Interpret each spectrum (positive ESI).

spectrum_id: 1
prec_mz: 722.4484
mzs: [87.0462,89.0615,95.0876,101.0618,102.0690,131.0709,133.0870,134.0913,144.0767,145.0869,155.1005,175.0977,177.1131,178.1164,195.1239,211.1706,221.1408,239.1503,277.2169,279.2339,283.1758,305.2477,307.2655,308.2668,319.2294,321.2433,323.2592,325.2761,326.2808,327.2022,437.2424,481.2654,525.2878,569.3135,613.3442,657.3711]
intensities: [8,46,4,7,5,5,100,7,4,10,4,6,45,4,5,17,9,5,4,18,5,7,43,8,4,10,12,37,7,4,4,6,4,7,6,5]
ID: Low-mass fragments fit 145.0869 C7H13O3+. Elutes at 6.6 min.

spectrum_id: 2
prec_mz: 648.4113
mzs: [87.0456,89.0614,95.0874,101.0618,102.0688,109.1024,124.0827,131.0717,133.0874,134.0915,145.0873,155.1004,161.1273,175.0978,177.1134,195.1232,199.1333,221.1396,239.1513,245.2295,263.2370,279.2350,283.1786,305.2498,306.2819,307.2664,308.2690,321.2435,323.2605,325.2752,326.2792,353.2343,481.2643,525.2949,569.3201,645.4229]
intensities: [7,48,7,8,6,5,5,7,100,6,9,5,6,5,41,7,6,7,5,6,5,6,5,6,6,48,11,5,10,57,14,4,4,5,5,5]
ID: Low-mass fragments fit 145.0873 C7H13O3+, 109.1024 C8H13+. Elutes at 6.6 min.

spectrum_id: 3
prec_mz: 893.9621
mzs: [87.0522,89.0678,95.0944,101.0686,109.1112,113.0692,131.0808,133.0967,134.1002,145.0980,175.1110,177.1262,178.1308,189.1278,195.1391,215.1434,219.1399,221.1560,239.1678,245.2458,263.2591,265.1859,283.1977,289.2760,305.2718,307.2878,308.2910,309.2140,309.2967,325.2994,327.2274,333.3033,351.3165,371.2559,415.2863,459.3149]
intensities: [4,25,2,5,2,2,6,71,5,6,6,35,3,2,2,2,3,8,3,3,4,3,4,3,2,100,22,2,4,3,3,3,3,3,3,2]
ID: Low-mass fragments fit 131.0808 C5H11N2O2+. Elutes at 6.7 min.

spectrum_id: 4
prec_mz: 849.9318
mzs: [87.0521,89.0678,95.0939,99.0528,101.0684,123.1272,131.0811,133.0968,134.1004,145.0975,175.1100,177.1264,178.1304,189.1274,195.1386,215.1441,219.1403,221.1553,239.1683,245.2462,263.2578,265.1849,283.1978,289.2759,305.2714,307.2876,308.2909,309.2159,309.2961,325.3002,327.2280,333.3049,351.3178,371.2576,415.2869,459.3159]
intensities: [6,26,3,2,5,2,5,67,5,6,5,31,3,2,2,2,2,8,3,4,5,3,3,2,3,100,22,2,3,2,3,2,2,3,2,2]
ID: Low-mass fragments fit 145.0975 C6H13N2O2+, 131.0811 C5H11N2O2+. Elutes at 6.7 min.

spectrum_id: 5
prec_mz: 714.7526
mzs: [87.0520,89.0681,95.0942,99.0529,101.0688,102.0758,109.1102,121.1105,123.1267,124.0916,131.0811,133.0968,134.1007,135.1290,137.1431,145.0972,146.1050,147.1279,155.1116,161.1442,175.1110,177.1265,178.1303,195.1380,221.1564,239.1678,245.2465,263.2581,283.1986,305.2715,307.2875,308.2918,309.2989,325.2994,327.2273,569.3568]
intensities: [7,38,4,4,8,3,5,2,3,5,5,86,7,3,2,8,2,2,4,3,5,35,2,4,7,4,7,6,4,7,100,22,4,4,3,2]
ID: Low-mass fragments fit 145.0972 C6H13N2O2+, 131.0811 C5H11N2O2+. Elutes at 6.7 min.

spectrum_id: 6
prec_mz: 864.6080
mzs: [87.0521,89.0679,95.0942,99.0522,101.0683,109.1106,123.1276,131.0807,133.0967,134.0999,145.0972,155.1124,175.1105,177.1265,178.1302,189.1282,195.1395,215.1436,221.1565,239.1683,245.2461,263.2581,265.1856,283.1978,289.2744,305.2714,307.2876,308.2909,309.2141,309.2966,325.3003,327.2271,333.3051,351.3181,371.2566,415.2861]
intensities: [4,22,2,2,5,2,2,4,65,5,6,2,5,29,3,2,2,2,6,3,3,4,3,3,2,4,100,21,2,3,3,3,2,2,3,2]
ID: Low-mass fragments fit 145.0972 C6H13N2O2+. Elutes at 6.7 min.

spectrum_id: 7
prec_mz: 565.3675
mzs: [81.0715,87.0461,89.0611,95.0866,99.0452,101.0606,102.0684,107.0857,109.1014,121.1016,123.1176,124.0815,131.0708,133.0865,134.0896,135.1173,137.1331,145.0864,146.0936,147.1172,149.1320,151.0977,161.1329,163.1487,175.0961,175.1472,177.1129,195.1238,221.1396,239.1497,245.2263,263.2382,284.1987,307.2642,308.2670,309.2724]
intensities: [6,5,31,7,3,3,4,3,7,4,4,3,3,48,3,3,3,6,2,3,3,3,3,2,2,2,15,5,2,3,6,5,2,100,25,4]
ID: Low-mass fragments fit 109.1014 C8H13+, 95.0866 C7H11+. Elutes at 7.1 min.

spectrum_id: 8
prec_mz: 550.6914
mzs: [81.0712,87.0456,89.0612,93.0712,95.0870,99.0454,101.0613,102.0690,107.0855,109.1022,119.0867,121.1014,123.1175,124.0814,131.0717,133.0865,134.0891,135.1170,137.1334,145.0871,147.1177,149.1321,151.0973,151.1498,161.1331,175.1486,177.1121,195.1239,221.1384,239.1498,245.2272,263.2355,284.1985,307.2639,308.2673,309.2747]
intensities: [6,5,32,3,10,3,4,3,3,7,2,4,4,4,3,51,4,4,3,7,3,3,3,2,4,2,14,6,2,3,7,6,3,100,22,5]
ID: Low-mass fragments fit 145.0871 C7H13O3+, 109.1022 C8H13+, 81.0712 C6H9+. Elutes at 7.1 min.

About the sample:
Source given for the study: food metagenome
MS platform: maXis
Method: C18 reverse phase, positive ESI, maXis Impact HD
Extract: ethanol-water
Project: GFOP - Food - Plate1-26;28
MassIVE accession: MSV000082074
